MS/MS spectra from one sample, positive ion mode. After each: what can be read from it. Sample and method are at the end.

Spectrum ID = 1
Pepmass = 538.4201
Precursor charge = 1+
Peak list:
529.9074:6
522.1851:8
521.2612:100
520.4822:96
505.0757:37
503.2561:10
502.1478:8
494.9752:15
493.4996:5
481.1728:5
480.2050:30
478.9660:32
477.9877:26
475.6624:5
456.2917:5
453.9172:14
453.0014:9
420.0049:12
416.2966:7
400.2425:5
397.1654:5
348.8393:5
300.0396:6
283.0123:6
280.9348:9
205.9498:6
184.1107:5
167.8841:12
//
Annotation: Composition C28H61NO6P+; not identified further. This scan alone may not settle the call. Some main peaks are unassigned, so the spectrum may be mixed. Observed at 1929 s.

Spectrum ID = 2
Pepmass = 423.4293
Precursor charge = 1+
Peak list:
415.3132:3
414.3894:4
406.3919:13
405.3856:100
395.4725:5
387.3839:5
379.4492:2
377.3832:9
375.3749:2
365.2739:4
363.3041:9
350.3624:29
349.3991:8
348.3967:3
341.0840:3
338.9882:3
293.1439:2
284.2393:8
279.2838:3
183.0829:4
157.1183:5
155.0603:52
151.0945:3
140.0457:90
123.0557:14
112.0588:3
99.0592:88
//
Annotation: Tentative composition C27H55N2O+. This scan alone may not settle the call. Some main peaks are unassigned, so the spectrum may be mixed. Observed at 1935 s.

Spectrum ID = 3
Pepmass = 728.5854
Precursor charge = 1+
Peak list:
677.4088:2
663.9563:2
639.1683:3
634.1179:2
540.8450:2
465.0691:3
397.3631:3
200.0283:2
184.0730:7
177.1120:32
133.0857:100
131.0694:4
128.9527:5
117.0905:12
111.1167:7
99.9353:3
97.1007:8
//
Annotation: Tentatively CCCCCCCCCCCCCCCCCCOCCOCCOCCOCCOCCOCCOCCOCCOCCOCCO or a related isomer (C38H78O11, [M+NH4]+). Likely class: Organooxygen compounds. Observed at 1935 s.
Possible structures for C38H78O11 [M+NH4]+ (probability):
  0.62 CCCCCCCCCCCCCCCCCCOCCOCCOCCOCCOCCOCCOCCOCCOCCOCCO
  0.38 something else
Peak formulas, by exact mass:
  97.1007: C7H13+
  111.1167: C8H15+
  117.0905: C6H13O2+
  131.0694: C6H11O3+

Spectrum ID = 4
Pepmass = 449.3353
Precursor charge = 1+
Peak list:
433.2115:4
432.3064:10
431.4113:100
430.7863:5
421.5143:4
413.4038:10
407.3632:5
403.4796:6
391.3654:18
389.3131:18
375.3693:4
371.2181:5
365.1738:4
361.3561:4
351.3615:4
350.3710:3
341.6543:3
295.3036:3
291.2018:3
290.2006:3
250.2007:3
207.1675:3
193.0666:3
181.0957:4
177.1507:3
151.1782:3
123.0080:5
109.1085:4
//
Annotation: Tentative composition C26H45N2O4+. This scan alone may not settle the call. Some main peaks are unassigned, so the spectrum may be mixed. Observed at 1941 s.

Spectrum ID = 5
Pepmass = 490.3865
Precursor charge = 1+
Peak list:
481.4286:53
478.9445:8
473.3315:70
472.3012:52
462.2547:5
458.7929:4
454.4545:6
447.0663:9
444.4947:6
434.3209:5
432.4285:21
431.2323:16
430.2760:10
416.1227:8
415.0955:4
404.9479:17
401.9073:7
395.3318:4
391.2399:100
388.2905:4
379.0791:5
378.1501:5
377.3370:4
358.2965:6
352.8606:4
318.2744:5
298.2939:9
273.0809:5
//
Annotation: Tentative composition C30H52NO4+. Some main peaks are unassigned, so the spectrum may be mixed. Observed at 1945 s.

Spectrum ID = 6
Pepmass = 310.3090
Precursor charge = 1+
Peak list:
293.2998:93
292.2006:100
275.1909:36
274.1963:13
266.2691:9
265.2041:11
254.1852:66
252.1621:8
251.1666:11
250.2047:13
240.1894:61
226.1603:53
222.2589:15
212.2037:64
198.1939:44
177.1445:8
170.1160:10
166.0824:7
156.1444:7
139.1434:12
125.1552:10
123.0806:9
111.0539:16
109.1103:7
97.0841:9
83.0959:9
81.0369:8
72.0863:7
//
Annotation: Tentative composition C20H40NO+. Some main peaks are unassigned, so the spectrum may be mixed. Observed at 1947 s.

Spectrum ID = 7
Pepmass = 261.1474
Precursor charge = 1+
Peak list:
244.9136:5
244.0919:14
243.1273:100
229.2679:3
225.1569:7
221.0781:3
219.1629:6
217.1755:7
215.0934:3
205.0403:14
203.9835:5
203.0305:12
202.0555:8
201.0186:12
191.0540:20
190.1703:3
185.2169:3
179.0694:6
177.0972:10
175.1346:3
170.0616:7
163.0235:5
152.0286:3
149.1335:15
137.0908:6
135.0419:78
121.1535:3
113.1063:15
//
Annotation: Tentative composition C16H21O3+. This scan alone may not settle the call. Some main peaks are unassigned, so the spectrum may be mixed. Observed at 1951 s.

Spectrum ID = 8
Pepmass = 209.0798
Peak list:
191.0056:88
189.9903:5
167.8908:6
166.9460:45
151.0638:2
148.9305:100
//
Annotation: Tentative composition C11H13O4+. This scan alone may not settle the call. Some main peaks are unassigned, so the spectrum may be mixed. Observed at 1955 s.

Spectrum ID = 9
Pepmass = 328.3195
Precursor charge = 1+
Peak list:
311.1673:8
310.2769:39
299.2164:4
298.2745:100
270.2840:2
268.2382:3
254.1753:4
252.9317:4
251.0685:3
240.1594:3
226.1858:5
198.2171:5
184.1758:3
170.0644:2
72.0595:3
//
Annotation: Tentative composition C20H42NO2+. This scan alone may not settle the call. Observed at 1960 s.
Peak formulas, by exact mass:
  298.2745: C18H36NO2+ (loss of C2H6)

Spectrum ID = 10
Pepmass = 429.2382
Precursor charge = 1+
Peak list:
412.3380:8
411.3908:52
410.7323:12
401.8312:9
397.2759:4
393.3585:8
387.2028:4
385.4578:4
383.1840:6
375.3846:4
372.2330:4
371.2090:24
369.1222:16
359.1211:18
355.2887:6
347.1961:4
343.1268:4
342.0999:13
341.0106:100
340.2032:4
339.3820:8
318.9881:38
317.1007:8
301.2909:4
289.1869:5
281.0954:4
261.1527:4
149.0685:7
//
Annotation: Likely siloxane background ion. This scan alone may not settle the call. Observed at 1962 s.

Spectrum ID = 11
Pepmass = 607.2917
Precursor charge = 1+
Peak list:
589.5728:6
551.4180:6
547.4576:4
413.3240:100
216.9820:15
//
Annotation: Candidate ion formulas, none certain: C28H47O14+ 0.45. Observed at 1965 s.

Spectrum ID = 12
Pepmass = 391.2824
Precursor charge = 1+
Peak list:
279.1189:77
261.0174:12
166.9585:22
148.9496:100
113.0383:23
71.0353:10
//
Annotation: Tentative composition C24H39O4+. Another ion of the same compound would help confirm this. Some main peaks are unassigned, so the spectrum may be mixed. Observed at 1967 s.

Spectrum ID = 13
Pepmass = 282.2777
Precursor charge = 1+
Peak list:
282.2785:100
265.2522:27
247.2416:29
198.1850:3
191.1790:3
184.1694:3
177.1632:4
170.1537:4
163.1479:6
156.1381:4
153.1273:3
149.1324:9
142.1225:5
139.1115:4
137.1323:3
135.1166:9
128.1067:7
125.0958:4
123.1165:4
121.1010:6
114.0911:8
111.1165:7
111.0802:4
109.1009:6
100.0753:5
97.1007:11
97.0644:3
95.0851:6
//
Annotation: A weak lead: FA 18:1 amide, C18H35NO, [M+H]+. Observed at 1967 s.
Peak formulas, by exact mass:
  95.0851: C7H11+
  97.0644: C6H9O+
  97.1007: C7H13+
  100.0753: C5H10NO+
  109.1009: C8H13+
  111.0802: C7H11O+
  111.1165: C8H15+
  114.0911: C6H12NO+
  121.1010: C9H13+
  123.1165: C9H15+
  125.0958: C8H13O+
  128.1067: C7H14NO+
  135.1166: C10H15+
  137.1323: C10H17+
  139.1115: C9H15O+
  142.1225: C8H16NO+
  149.1324: C11H17+
  153.1273: C10H17O+
  156.1381: C9H18NO+
  170.1537: C10H20NO+
  184.1694: C11H22NO+ (loss of C7H14)
  198.1850: C12H24NO+ (loss of C6H12)
  247.2416: C18H31+ (loss of H2O + NH3)
  265.2522: C18H33O+ (loss of NH3)
  282.2785: C18H36NO+ precursor

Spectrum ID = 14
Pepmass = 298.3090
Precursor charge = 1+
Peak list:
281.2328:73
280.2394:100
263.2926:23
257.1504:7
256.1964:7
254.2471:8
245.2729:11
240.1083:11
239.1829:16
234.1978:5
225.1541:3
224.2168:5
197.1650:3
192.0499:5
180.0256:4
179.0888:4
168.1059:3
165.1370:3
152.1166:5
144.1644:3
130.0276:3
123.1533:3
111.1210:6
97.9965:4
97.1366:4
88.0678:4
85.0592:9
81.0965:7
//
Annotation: Tentative composition C19H40NO+. Observed at 1969 s.

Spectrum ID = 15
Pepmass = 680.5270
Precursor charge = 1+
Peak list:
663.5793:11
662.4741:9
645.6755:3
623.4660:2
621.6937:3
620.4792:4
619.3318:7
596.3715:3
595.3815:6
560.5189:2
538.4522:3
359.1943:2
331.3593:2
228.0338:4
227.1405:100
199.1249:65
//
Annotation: Composition C36H74NO10+; not identified further. This scan alone may not settle the call. Some main peaks are unassigned, so the spectrum may be mixed. Observed at 1970 s.

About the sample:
Organism or sample type: Homo sapiens
MS platform: LTQ Orbitrap Velos
This injection: method: lipidomics, positive mode; time: 0 hours; treatment: MERS-CoV expressing RFP infection; material: Calu-3 2B4 cells
Dataset: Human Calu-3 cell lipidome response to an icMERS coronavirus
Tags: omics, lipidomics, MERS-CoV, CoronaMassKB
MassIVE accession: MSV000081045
